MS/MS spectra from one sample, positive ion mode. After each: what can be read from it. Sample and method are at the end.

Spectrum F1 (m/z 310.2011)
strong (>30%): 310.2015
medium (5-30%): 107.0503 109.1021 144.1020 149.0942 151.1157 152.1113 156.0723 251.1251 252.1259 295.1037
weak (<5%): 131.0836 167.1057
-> Best ion formula, uncertain: C17H28NO4+. It comes off at 4.3 min.

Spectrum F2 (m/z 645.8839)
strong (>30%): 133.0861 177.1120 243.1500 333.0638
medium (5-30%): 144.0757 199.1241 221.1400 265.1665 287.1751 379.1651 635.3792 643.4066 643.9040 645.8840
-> Fragments with one fitting formula: 144.0757 C5H10N3O2+, 133.0861 C6H13O3+. No confident formula. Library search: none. It comes off at 4.2 min.

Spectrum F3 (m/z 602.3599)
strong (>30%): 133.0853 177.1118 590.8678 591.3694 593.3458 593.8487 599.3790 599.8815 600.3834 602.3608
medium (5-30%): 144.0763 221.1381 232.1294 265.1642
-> Fragments with one fitting formula: 144.0763 C5H10N3O2+. No confident formula. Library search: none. It comes off at 4.2 min.

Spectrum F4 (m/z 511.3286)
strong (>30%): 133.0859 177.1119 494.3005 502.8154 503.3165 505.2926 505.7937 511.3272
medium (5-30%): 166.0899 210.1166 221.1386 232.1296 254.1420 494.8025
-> Losses from the precursor: NH3 to 494.3005. Fragments with one fitting formula: 133.0859 C6H13O3+. No confident formula. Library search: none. It comes off at 4.1 min.

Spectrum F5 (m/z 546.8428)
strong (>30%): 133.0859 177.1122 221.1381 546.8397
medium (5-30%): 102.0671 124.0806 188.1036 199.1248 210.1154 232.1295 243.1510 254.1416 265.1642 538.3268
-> Fragments with one fitting formula: 133.0859 C6H13O3+. No confident formula. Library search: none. It comes off at 4.1 min.

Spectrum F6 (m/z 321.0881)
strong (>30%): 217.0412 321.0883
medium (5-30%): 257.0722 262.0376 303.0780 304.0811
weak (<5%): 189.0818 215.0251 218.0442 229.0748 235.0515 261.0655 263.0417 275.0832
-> Likely metal adduct ion. Estimated probability 0.70. It comes off at 3.9 min.

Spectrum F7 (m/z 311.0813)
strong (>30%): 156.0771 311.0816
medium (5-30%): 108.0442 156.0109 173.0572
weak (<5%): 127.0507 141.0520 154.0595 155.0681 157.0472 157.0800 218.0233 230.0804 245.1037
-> [M+H]+ of C12H14N4O4S, probably Sulfadimethoxine, COc1cc(NS(=O)(=O)c2ccc(N)cc2)nc(OC)n1. Class: Benzene and substituted derivatives. Estimated probability 0.77. It comes off at 4.3 min.
Peak assignments: 108.0442 C6H6NO+; 127.0507 C5H7N2O2+; 156.0109 C6H6NO2S+; 156.0771 C6H10N3O2+; 173.0572 C9H7N3O+•; 218.0233 C6H8N3O4S+ (C6H7N lost); 245.1037 C12H13N4O2+ (H2O2S lost); 311.0816 C12H15N4O4S+ (precursor)
Possible structures for C12H14N4O4S [M+H]+ (probability): Sulfadimethoxine, COc1cc(NS(=O)(=O)c2ccc(N)cc2)nc(OC)n1 0.77; sulphamoprine, COc1cc(OC)nc(NS(=O)(=O)c2ccc(N)cc2)n1 0.09; Sulfadoxine, COc1ncnc(NS(=O)(=O)c2ccc(N)cc2)c1OC 0.05; other 0.09

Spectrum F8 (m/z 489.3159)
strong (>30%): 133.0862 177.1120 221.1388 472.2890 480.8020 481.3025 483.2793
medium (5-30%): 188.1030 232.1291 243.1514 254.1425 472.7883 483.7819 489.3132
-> Losses from the precursor: NH3 to 472.2890. Fragments with one fitting formula: 133.0862 C6H13O3+. No confident formula. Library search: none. It comes off at 4.0 min.

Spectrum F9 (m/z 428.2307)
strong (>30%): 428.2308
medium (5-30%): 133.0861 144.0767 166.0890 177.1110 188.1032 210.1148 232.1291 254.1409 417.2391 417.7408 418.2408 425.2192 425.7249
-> Fragments with one fitting formula: 133.0861 C6H13O3+. No confident formula. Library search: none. It comes off at 3.9 min.

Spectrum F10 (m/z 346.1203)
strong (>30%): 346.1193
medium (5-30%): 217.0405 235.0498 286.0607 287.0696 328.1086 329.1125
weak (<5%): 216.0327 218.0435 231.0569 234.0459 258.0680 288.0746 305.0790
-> [M+H]+ of C17H16FN3O4, probably 3-oxociprofloxacin, O=C1CN(c2cc3c(cc2F)c(=O)c(C(=O)O)cn3C2CC2)CCN1. Class: Quinolines and derivatives. Estimated probability 0.71. It comes off at 4.1 min.
Peak assignments: 231.0569 C12H8FN2O2+; 258.0680 C13H9FN3O2+ (C4H8O2 lost); 286.0607 C14H9FN3O3+ (C3H8O lost); 328.1086 C17H15FN3O3+ (H2O lost); 346.1193 C17H17FN3O4+ (precursor)
Possible structures for C17H16FN3O4 [M+H]+ (probability): 3-oxociprofloxacin, O=C1CN(c2cc3c(cc2F)c(=O)c(C(=O)O)cn3C2CC2)CCN1 0.71; other 0.29

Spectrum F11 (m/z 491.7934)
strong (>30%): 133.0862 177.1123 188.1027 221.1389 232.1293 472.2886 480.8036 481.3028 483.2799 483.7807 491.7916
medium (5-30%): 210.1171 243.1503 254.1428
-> Fragments with one fitting formula: 133.0862 C6H13O3+. No confident formula. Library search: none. It comes off at 4.0 min.

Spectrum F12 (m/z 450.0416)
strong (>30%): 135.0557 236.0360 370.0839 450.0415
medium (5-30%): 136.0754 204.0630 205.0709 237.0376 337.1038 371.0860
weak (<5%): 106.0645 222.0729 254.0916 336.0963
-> Tentatively Cc1c(OCC(F)(F)F)ccnc1CSc1nc2ccc(OS(=O)(=O)O)cc2[nH]1 or a related isomer (C16H14F3N3O5S2, [M+H]+). Class: Benzimidazoles. Estimated probability 0.52. It comes off at 3.9 min.
Peak assignments: 136.0754 C8H10NO+; 336.0963 C16H13F3N3O2+; 337.1038 C16H14F3N3O2+•; 370.0839 C16H15F3N3O2S+ (SO3 lost); 450.0415 C16H15F3N3O5S2+ (precursor)
Possible structures for C16H14F3N3O5S2 [M+H]+ (probability): Cc1c(OCC(F)(F)F)ccnc1CSc1nc2ccc(OS(=O)(=O)O)cc2[nH]1 0.39; Cc1c(OCC(F)(F)F)ccnc1CSc1nc2c(OS(=O)(=O)O)cccc2[nH]1 0.29; other 0.32

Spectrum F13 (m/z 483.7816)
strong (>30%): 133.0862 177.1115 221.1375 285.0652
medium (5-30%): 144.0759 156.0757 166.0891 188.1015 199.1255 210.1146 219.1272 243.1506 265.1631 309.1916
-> Fragments with one fitting formula: 156.0757 C6H10N3O2+, 144.0759 C5H10N3O2+, 133.0862 C6H13O3+. No confident formula. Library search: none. It comes off at 4.0 min.

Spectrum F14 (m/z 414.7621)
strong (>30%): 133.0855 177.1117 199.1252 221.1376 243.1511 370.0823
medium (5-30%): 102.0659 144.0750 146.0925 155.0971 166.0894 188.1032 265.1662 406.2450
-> No confident formula. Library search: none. It comes off at 3.9 min.

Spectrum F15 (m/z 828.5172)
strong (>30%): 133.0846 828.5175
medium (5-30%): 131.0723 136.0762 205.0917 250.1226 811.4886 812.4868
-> Best ion formula, uncertain: C36H78NO19+. This scan alone may not settle the call. Estimated probability 0.74. It comes off at 3.9 min.
Peak assignments: 250.1226 C17H16NO+; 811.4886 C36H75O19+ (NH3 lost); 812.4868 C35H74NO19+ (CH4 lost); 828.5175 C36H78NO19+ (precursor)

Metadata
Sample origin: Homo sapiens
MS platform: maXis
Study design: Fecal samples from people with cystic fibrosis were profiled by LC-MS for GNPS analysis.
Clinical group: cystic fibrosis
Material: feces
Study: CF Fecal study
Tags: cystic fibrosis, fecal
